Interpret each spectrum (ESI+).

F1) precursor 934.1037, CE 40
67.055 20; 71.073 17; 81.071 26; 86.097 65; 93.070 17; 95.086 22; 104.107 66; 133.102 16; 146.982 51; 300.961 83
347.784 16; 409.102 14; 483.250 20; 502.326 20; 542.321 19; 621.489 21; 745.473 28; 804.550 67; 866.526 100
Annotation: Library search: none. No formula scored well. Fragments with one fitting formula: 133.102 C10H13+, 104.107 C5H14NO+, 95.086 C7H11+, 93.070 C7H9+, 86.097 C5H12N+, 81.071 C6H9+, 67.055 C5H7+. The spectrum may be mixed. tR 9.2 min.

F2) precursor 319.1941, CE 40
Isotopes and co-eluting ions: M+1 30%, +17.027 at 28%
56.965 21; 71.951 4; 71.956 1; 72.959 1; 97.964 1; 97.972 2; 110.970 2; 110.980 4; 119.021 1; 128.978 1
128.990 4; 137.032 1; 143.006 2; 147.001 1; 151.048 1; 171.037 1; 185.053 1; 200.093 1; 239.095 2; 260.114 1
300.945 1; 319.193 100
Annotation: Likely calcium adduct ion: CaC18H31O2+. tR 9.4 min.

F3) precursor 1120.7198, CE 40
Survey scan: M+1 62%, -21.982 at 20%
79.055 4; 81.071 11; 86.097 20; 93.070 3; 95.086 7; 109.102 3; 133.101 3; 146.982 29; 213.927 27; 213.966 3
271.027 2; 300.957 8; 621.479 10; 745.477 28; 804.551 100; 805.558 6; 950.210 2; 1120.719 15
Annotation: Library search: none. No formula scored well. Fragments with one fitting formula: 95.086 C7H11+, 86.097 C5H12N+, 81.071 C6H9+. tR 9.1 min.

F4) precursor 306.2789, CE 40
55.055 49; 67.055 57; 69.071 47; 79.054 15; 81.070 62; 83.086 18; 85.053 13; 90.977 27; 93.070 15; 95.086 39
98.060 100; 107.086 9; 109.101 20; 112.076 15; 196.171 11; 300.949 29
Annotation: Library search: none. Tentative formulas, best first: C20H36NO+ (88% of fragment height). Top candidate: [M+H]+ of C20H35NO. If C20H36NO+: fragment formulas: 196.171 C12H22NO+, 112.076 C6H10NO+, 109.101 C8H13+, 107.086 C8H11+, 98.060 C5H8NO+, 95.086 C7H11+, 93.070 C7H9+, 83.086 C6H11+, 81.070 C6H9+, 79.054 C6H7+, 69.071 C5H9+, 67.055 C5H7+, 55.055 C4H7+. The spectrum may be mixed. tR 9.7 min.

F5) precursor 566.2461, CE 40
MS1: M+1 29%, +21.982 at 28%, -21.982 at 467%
90.977 6; 124.938 35; 142.948 9; 158.965 3; 198.975 3; 215.854 3; 215.880 4; 226.952 7; 282.280 3; 310.311 2
461.204 100; 462.208 5; 479.215 66 = C28H29F2N2O3+; 480.216 3; 507.248 2; 566.246 32 = precursor
Annotation: Ion formula probably C28H35F3N3O6+. This spectrum alone may not be enough to confirm it. tR 9.0 min.

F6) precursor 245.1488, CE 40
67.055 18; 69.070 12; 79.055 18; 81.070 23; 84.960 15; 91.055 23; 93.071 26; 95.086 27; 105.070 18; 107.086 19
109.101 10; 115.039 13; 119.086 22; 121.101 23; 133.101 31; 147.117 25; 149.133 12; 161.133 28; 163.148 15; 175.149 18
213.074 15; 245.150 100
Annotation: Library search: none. No formula scored well. Fragments with one fitting formula: 115.039 C5H7O3+, 109.101 C8H13+, 107.086 C8H11+, 95.086 C7H11+, 93.071 C7H9+, 81.070 C6H9+, 79.055 C6H7+, 69.070 C5H9+, 67.055 C5H7+. The spectrum may be mixed. tR 8.5 min.

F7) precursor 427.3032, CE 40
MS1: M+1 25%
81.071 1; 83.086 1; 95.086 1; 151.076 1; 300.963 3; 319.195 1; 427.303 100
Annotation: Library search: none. No formula scored well. Fragments with one fitting formula: 95.086 C7H11+, 81.071 C6H9+. tR 9.6 min.

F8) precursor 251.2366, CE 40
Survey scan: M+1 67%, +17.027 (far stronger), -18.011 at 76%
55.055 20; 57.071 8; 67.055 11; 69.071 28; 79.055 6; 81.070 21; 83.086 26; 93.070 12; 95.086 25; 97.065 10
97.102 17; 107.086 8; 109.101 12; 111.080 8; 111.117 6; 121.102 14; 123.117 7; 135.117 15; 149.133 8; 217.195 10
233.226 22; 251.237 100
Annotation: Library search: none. No formula scored well. Neutral losses: H2O to 233.226. Fragments with one fitting formula: 149.133 C11H17+, 135.117 C10H15+, 123.117 C9H15+, 121.102 C9H13+, 111.117 C8H15+, 111.080 C7H11O+, 109.101 C8H13+, 107.086 C8H11+, 97.102 C7H13+, 97.065 C6H9O+, 95.086 C7H11+, 93.070 C7H9+, 83.086 C6H11+, 81.070 C6H9+, 79.055 C6H7+, 69.071 C5H9+, 67.055 C5H7+, 57.071 C4H9+. tR 9.4 min.

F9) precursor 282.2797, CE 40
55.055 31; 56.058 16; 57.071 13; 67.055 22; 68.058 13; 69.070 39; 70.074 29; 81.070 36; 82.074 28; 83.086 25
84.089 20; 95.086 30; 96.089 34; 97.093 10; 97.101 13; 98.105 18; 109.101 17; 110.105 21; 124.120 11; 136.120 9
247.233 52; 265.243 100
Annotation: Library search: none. No formula scored well. Fragments with one fitting formula: 109.101 C8H13+, 97.101 C7H13+, 95.086 C7H11+, 83.086 C6H11+, 81.070 C6H9+, 69.070 C5H9+, 67.055 C5H7+, 57.071 C4H9+, 55.055 C4H7+. tR 9.3 min.

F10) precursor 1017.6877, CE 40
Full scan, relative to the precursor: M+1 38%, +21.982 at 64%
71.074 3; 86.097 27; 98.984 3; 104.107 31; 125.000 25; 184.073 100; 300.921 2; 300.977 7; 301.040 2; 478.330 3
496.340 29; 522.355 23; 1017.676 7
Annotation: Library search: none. No formula scored well. Fragments with one fitting formula: 104.107 C5H14NO+, 86.097 C5H12N+. tR 9.6 min.

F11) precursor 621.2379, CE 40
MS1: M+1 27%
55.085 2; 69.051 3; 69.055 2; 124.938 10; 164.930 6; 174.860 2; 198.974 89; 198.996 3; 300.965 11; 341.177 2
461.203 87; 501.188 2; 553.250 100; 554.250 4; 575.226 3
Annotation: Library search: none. Tentative formulas, best first: C35H36F3N2O3S+ (74% of fragment height). tR 9.4 min.

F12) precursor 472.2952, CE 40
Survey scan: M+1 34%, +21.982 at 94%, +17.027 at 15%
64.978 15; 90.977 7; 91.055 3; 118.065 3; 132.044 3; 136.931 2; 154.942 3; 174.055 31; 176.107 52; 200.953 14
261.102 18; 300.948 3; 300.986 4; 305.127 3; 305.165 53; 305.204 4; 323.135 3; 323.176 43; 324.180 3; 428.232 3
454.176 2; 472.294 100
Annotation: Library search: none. Tentative formulas, best first: C30H38N3O2+ (58% of fragment height). Fragments with one fitting formula: 118.065 C8H8N+, 91.055 C7H7+. tR 8.5 min.

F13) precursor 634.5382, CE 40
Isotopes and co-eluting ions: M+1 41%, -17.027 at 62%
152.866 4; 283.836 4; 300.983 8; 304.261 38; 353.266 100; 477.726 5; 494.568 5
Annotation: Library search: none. Tentative formulas, best first: C37H73NNaO5+ (67% of fragment height). tR 9.8 min.

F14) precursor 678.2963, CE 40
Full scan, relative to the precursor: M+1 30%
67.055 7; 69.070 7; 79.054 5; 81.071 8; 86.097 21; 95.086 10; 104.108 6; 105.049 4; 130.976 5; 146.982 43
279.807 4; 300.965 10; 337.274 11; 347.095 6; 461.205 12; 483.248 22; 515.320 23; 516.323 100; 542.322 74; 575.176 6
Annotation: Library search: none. No formula scored well. Fragments with one fitting formula: 104.108 C5H14NO+, 95.086 C7H11+, 86.097 C5H12N+, 81.071 C6H9+, 79.054 C6H7+, 69.070 C5H9+, 67.055 C5H7+. tR 8.9 min.

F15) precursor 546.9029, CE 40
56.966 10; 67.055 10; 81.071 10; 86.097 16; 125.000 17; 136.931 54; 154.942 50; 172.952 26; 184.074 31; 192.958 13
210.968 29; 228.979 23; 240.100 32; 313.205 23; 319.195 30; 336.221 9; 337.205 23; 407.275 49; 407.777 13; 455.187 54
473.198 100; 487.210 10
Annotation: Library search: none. No formula scored well. Fragments with one fitting formula: 86.097 C5H12N+, 81.071 C6H9+, 67.055 C5H7+. tR 9.3 min.

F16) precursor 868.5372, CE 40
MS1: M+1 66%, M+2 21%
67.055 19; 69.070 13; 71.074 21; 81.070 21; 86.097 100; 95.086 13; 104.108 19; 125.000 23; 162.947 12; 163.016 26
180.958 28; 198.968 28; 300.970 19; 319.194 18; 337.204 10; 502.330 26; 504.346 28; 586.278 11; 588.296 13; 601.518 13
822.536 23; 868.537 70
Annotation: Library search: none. No formula scored well. Neutral losses: CH2O2 to 822.536. Fragments with one fitting formula: 104.108 C5H14NO+, 95.086 C7H11+, 86.097 C5H12N+, 81.070 C6H9+, 69.070 C5H9+, 67.055 C5H7+. tR 8.6 min.

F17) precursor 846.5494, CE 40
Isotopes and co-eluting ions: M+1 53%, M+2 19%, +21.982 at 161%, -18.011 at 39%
60.082 3; 86.097 20 = C5H12N+; 125.000 13 = C2H6O4P+; 184.074 100 = C5H15NO4P+; 300.953 12; 300.996 3; 711.006 4
Annotation: Tentatively the lipid PC 36:4;O4 (C44H80NO12P, [M+H]+). tR 9.7 min.

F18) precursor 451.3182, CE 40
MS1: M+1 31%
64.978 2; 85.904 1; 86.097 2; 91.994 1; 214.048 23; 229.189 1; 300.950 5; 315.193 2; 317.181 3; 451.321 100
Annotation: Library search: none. Tentative formulas, best first: C23H48O6P+ (37% of fragment height). Fragments with one fitting formula: 86.097 C5H12N+. tR 8.6 min.

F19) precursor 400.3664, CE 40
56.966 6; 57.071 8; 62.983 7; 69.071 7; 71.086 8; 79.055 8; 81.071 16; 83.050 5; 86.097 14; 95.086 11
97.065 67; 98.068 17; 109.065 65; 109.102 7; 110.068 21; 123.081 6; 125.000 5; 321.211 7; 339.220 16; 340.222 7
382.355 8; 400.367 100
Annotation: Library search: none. No formula scored well. Fragments with one fitting formula: 123.081 C8H11O+, 109.102 C8H13+, 109.065 C7H9O+, 97.065 C6H9O+, 95.086 C7H11+, 86.097 C5H12N+, 83.050 C5H7O+, 81.071 C6H9+, 79.055 C6H7+, 71.086 C5H11+, 69.071 C5H9+, 57.071 C4H9+. tR 9.3 min.

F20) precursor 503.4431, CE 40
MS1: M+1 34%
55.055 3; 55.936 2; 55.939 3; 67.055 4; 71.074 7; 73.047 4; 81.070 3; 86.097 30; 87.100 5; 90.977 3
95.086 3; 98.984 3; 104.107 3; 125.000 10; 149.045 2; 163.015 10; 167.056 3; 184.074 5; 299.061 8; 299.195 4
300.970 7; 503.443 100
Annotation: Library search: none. No formula scored well. Fragments with one fitting formula: 104.107 C5H14NO+, 95.086 C7H11+, 86.097 C5H12N+, 81.070 C6H9+, 67.055 C5H7+, 55.055 C4H7+. tR 9.7 min.

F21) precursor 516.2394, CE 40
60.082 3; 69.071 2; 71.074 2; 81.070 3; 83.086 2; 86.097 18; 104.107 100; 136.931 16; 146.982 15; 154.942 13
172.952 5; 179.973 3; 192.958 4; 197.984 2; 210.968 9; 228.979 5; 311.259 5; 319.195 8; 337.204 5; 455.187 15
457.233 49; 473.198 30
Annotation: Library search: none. No formula scored well. Fragments with one fitting formula: 104.107 C5H14NO+, 86.097 C5H12N+. The spectrum may be mixed. tR 8.9 min.

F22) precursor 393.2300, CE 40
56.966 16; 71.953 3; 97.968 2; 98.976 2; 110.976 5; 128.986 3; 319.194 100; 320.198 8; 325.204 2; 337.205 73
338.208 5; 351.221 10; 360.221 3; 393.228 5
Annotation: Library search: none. Tentative formulas, best first: C19H37O6S+ (61% of fragment height). The spectrum may be mixed. tR 9.5 min.

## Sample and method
Organism: Triticum aestivum
Acquired on: Thermo Q Exactive HF-X Orbitrap
Strain: Zhoumai 22
Extract: 80% methanol
Method: positive polarity, C18
Material: grain
Sample metadata: sample source: wheat grains; chromatography: Reversed phase; Thermo Hypersil GOLD C18 (100 x 2.1mm, 1.9um)
Study: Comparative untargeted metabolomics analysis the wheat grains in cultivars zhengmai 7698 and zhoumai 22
